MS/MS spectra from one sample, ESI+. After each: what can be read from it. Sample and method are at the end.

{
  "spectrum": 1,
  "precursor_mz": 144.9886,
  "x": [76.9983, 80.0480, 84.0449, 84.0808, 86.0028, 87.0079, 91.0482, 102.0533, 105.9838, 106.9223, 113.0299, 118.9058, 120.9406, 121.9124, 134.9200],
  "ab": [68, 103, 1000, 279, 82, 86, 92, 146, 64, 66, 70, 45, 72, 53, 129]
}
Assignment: No confident formula. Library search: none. Observed at 0.7 min.

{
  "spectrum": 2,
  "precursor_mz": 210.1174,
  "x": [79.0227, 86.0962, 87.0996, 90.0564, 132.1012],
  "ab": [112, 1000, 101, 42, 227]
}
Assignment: By mass alone: 86.0962 C5H12N+. Candidate ion formulas, none certain: C8H20NO3S+ (score 0.20, explains 50%). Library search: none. Observed at 0.7 min.

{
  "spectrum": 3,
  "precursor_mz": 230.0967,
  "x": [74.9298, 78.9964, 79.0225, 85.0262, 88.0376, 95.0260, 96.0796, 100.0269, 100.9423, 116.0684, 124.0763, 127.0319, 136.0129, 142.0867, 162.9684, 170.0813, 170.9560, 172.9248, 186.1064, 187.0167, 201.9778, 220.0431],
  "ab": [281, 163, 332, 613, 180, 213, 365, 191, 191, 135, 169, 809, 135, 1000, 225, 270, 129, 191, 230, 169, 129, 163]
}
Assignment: Mass differences fit CO2 to 186.1064. By mass alone: 88.0376 C3H6NO2+. Candidate ion formulas, none certain: C9H16N3O2S+ (score 0.16, explains 62%). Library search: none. Observed at 0.8 min.

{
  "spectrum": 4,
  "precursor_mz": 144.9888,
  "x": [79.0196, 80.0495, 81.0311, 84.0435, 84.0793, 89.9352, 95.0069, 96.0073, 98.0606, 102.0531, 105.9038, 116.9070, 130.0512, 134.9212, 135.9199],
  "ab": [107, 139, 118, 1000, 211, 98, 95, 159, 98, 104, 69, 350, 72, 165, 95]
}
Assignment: No confident formula. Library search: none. Observed at 0.8 min.

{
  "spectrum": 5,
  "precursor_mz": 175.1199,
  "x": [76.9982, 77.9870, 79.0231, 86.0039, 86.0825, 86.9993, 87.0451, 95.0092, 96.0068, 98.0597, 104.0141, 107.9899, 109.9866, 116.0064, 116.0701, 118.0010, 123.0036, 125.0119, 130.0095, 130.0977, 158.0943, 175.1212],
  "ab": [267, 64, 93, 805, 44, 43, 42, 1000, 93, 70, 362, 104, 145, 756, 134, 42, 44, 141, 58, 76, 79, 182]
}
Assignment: Ion formula C6H15N4O2+; adduct and structure open. Some main peaks are unassigned, so the spectrum may be mixed. Observed at 0.8 min.

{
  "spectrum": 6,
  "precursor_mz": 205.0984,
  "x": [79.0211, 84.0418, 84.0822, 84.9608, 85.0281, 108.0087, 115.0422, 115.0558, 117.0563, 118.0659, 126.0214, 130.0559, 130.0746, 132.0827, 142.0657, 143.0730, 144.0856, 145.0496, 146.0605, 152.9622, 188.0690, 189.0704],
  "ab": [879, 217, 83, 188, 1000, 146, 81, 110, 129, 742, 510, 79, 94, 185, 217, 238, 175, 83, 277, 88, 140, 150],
  "ann": ["", "", "C5H10N+", "", "C4H5O2+", "", "", "C9H7+ (loss of C2H6N2O2)", "", "C8H8N+ (loss of C3H5NO2)", "", "", "", "", "C10H8N+ (loss of CH5NO2)", "", "", "", "C9H8NO+ (loss of C2H5NO)", "", "C11H10NO2+ (loss of NH3)", ""]
}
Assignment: Likely formula C11H12N2O2 ([M+H]+, ion C11H13N2O2+). Class: Indoles and derivatives. Confidence 0.86. Observed at 0.8 min.
Possible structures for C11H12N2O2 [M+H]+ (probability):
- 26% Tryptophan, NC(Cc1c[nH]c2ccccc12)C(=O)O
- 74% not listed

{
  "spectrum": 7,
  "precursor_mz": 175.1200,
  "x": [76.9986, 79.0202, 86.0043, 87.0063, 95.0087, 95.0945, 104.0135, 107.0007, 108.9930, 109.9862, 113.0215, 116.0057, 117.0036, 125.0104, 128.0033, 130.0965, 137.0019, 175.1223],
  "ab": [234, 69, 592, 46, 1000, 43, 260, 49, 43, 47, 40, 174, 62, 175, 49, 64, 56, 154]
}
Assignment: Ion formula C6H15N4O2+; adduct and structure open. Some main peaks are unassigned, so the spectrum may be mixed. Observed at 0.8 min.

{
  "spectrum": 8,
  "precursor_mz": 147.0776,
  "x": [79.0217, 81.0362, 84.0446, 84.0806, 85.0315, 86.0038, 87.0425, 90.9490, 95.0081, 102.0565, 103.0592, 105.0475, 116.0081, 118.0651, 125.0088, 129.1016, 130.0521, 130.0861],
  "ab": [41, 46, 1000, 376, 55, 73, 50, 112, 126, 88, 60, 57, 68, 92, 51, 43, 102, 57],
  "ann": ["", "", "C4H6NO+ (loss of CH5NO2)", "", "", "", "C4H7O2+ (loss of CH4N2O)", "", "", "C4H8NO2+ (loss of CH3NO)", "", "", "", "", "", "", "", ""]
}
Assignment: Likely Glutamine, NC(=O)CCC(N)C(=O)O (C5H10N2O3, [M+H]+). Class: Carboxylic acids and derivatives. This scan alone may not settle the call. Confidence 0.83. Observed at 0.8 min.
Possible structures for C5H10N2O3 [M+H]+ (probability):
- 83% Glutamine, NC(=O)CCC(N)C(=O)O
- 17% not listed

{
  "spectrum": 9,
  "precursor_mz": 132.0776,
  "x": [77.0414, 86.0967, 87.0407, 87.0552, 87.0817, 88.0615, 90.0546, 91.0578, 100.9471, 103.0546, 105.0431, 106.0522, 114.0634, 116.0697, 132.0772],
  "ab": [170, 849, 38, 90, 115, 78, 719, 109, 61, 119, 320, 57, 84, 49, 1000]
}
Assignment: Likely Creatine, CN(CC(=O)O)C(=N)N (C4H9N3O2, [M+H]+). Observed at 0.9 min.

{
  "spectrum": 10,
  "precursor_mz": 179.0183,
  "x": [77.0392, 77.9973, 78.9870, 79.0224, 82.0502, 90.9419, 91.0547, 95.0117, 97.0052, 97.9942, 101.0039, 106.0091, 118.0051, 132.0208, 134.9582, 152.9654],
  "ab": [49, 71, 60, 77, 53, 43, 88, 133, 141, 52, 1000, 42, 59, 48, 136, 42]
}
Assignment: Candidate ion formulas, none certain: C9H7O2S+ (score 0.36, explains 49%). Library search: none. Observed at 0.9 min.

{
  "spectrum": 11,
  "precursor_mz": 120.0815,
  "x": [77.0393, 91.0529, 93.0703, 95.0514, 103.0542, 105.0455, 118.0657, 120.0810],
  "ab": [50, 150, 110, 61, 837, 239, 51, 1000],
  "ann": ["C6H5+ (loss of C2H5N)", "C7H7+ (loss of CH3N)", "C7H9+ (loss of HCN)", "", "C8H7+ (loss of NH3)", "", "", "C8H10N+ precursor"]
}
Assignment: Ion formula C8H10N+; adduct and structure open. This scan alone may not settle the call. Confidence 0.96. Observed at 0.9 min.

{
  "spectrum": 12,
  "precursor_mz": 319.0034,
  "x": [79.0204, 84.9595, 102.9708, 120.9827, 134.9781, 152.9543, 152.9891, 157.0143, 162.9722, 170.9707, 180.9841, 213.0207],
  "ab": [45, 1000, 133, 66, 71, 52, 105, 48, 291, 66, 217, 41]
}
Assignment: Likely inorganic or metal-containing ion. This scan alone may not settle the call. Confidence 0.78. Observed at 0.9 min.

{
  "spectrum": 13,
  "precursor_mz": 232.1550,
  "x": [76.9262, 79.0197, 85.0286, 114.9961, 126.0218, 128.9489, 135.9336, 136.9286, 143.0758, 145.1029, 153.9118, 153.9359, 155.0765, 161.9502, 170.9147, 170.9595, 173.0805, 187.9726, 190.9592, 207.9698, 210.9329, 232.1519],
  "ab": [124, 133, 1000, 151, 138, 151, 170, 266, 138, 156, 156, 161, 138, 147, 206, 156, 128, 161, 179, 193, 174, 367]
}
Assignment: Tentative composition C11H22NO4+. Some main peaks are unassigned, so the spectrum may be mixed. Observed at 1.0 min.

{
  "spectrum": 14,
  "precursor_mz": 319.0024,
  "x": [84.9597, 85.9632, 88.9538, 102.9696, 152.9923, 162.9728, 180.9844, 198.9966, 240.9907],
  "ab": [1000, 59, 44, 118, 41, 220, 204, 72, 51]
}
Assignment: Likely inorganic or metal-containing ion. Confidence 0.80. Observed at 1.0 min.

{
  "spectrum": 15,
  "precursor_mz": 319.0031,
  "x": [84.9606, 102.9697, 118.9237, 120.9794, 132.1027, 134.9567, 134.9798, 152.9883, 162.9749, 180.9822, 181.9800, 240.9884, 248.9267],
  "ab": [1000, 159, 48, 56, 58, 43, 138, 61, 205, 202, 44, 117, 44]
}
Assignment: Likely inorganic or metal-containing ion. This scan alone may not settle the call. Confidence 0.78. Observed at 1.0 min.

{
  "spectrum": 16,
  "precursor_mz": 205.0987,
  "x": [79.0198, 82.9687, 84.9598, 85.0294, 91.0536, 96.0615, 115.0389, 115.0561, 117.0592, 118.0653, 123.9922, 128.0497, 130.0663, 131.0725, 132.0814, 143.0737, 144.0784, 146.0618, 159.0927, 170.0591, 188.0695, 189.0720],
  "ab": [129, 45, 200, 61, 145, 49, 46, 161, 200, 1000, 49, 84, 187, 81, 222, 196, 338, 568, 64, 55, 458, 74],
  "ann": ["", "", "", "C4H5O2+", "C7H7+", "", "", "", "", "C8H8N+ (loss of C3H5NO2)", "", "C9H6N+ (loss of C2H7NO2)", "C9H8N+ (loss of C2H5NO2)", "", "C9H10N+ (loss of C2H3NO2)", "", "", "", "C10H11N2+ (loss of CH2O2)", "C11H8NO+ (loss of H2O + NH3)", "C11H10NO2+ (loss of NH3)", ""]
}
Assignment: Tentatively Tryptophan, NC(Cc1c[nH]c2ccccc12)C(=O)O (C11H12N2O2, [M+H]+). Class: Indoles and derivatives. Confidence 0.69. Observed at 1.0 min.
Possible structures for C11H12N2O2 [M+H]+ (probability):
- 69% Tryptophan, NC(Cc1c[nH]c2ccccc12)C(=O)O
- 31% not listed

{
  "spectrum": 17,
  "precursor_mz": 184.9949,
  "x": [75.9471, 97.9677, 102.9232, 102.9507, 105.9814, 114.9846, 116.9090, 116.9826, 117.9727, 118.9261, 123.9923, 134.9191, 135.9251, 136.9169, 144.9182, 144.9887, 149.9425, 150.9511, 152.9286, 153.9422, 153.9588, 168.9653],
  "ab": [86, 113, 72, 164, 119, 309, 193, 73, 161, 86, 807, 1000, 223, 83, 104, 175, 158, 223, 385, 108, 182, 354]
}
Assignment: Likely inorganic or metal-containing ion. Confidence 0.80. Observed at 1.0 min.

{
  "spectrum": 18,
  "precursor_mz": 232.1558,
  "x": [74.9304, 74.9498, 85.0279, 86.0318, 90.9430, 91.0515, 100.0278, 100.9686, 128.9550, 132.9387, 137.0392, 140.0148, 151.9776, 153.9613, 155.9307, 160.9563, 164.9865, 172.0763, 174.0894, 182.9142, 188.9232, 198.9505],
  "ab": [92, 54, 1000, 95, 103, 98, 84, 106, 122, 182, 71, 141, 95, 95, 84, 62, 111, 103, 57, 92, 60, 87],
  "ann": ["", "", "C4H5O2+", "", "", "", "", "", "", "", "", "", "", "", "", "", "", "", "", "", "", ""]
}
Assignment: Tentative composition C11H22NO4+. Confidence 0.76. Observed at 1.0 min.

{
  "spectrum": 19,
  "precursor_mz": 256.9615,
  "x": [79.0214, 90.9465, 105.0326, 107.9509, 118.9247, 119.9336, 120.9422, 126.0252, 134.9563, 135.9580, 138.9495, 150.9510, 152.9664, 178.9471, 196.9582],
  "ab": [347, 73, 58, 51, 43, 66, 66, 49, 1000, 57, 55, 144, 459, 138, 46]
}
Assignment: Likely inorganic or metal-containing ion. Confidence 0.80. Observed at 1.0 min.

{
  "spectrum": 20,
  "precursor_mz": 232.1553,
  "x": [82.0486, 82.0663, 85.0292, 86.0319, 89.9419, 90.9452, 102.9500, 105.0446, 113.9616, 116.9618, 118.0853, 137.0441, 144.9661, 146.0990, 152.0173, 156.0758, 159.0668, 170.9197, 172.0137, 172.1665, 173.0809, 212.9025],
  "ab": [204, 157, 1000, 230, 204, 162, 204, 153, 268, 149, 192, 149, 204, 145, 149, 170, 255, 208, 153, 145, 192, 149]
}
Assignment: Ion formula C11H22NO4+; adduct and structure open. This scan alone may not settle the call. Some main peaks are unassigned, so the spectrum may be mixed. Observed at 1.0 min.

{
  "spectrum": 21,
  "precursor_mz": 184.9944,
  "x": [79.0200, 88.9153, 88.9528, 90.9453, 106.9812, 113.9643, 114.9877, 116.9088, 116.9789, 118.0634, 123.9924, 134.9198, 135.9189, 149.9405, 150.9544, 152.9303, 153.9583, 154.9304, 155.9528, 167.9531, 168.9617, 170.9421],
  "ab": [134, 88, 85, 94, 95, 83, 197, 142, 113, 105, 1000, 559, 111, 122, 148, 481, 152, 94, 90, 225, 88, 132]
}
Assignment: Likely inorganic or metal-containing ion. Confidence 0.80. Observed at 1.0 min.

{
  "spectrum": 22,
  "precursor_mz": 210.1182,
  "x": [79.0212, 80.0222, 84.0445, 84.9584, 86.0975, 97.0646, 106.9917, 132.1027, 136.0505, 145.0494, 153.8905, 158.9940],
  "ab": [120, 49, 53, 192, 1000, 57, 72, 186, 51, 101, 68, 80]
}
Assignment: By mass alone: 86.0975 C5H12N+. Candidate ion formulas, none certain: C8H20NO3S+ (score 0.10, explains 53%). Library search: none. Observed at 1.1 min.

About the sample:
Organism: Mus musculus
Instrument: maXis
Material: footpad tissue
Data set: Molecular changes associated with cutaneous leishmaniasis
